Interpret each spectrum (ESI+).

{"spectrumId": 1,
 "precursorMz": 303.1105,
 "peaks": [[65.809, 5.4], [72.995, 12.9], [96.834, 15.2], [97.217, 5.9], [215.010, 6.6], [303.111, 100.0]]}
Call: The ion is C14H20KN2O3+. Another ion of the same compound would help confirm this.

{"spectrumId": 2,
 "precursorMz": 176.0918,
 "peaks": [[67.055, 4.9, "C5H7+"], [94.066, 5.9, "C6H8N+"], [95.050, 13.9, "C6H7O+"], [97.029, 17.5, "C5H5O2+"], [98.061, 4.8, "C5H8NO+"], [112.040, 12.1, "C5H6NO2+"], [112.076, 4.6, "C6H10NO+"], [114.055, 4.5, "C5H8NO2+"], [122.060, 4.6, "C7H8NO+"], [123.044, 10.9, "C7H7O2+"], [132.021, 100.0], [140.071, 65.4, "C7H10NO2+"], [141.055, 16.2, "C7H9O3+"], [158.081, 18.7, "C7H12NO3+"], [159.065, 4.1, "C7H11O4+"], [176.092, 38.9, "precursor"]]}
Call: The ion is C7H14NO4+.
Possible structures for C7H13NO4 [M+H]+ (probability): 0.07 Calistegin B2, OC1C2CCC(O)(N2)C(O)C1O; 0.06 3,5-dihydroxy-7-iminoheptanoic acid, N=CCC(O)CC(O)CC(=O)O; 0.87 other

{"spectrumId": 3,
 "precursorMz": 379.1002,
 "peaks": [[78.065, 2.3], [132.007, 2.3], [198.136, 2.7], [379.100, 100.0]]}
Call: The ion is C13H24KO10+. Another ion of the same compound would help confirm this.

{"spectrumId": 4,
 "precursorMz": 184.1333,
 "peaks": [[93.070, 6.1, "C7H9+"], [124.112, 45.1, "C8H14N+"], [184.133, 100.0, "precursor"]]}
Call: C10H18NO2+; most likely C10H17NO2 as [M+H]+. No structure assigned.
Possible structures for C10H17NO2 [M+H]+ (probability): 0.12 O-acetyltropine, CC(=O)OC1CC2CCC(C1)N2C; 0.88 other

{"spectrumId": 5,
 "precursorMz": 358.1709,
 "peaks": [[55.019, 4.4, "C3H3O+"], [57.034, 9.0, "C3H5O+"], [61.029, 14.0, "C2H5O2+"], [69.034, 21.3, "C4H5O+"], [73.029, 74.5, "C3H5O2+"], [85.029, 100.0, "C4H5O2+"], [87.045, 4.1, "C4H7O2+"], [91.039, 6.4, "C3H7O3+"], [97.029, 55.6, "C5H5O2+"], [109.029, 7.7, "C6H5O2+"], [115.040, 28.0, "C5H7O3+"], [127.039, 46.6, "C6H7O3+"], [133.050, 43.8, "C5H9O4+"], [136.136, 3.9], [145.050, 84.3, "C6H9O4+"], [150.076, 4.6], [163.061, 28.7, "C6H11O5+"], [209.102, 14.7, "C8H17O6+"], [223.060, 5.2], [241.071, 8.4, "C11H13O6+"], [259.082, 20.6, "C11H15O7+"], [277.093, 6.5, "C11H17O8+"], [278.122, 3.3], [295.104, 20.2, "C11H19O9+"]]}
Call: [M+NH4]+ of C13H24O10; a weak lead is Gaultherioside, CCOC1OC(COC2OCC(O)C(O)C2O)C(O)C(O)C1O or something close to it. Class: Organooxygen compounds.
Possible structures for C13H24O10 [M+NH4]+ (probability): 0.56 Gaultherioside, CCOC1OC(COC2OCC(O)C(O)C2O)C(O)C(O)C1O; 0.04 CCOC1OCC(O)C(O)C1OC1OC(CO)C(O)C(O)C1O; 0.40 other

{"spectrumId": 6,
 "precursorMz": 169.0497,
 "peaks": [[73.015, 3.2], [73.019, 3.5], [126.031, 14.7, "C6H6O3+•"], [141.055, 100.0, "C7H9O3+"], [169.050, 70.9, "precursor"]]}
Call: [M+H]+ of C8H8O4, probably 2,6-Dimethoxyquinone, COC1=CC(=O)C=C(OC)C1=O. Class: Organooxygen compounds.
Possible structures for C8H8O4 [M+H]+ (probability): 0.71 2,6-Dimethoxyquinone, COC1=CC(=O)C=C(OC)C1=O; 0.08 2,5-Dimethoxy-1,4-benzoquinone, COC1=CC(=O)C(OC)=CC1=O; 0.03 3,5-dimethoxycyclohexa-3,5-diene-1,2-dione, COC1=CC(=O)C(=O)C(OC)=C1; 0.03 4,5-dimethoxycyclohexa-3,5-diene-1,2-dione, COC1=CC(=O)C(=O)C=C1OC; 0.15 other

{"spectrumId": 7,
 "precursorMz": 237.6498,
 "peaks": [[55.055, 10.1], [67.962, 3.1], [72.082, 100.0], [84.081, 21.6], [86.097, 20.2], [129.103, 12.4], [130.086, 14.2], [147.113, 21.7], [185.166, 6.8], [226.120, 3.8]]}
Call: Unassigned.

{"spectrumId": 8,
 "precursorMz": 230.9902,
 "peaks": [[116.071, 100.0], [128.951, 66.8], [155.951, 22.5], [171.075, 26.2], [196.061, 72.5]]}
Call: The ion is C6H8KO7+. Another ion of the same compound would help confirm this. Much of the strong signal is not assigned to this ion.
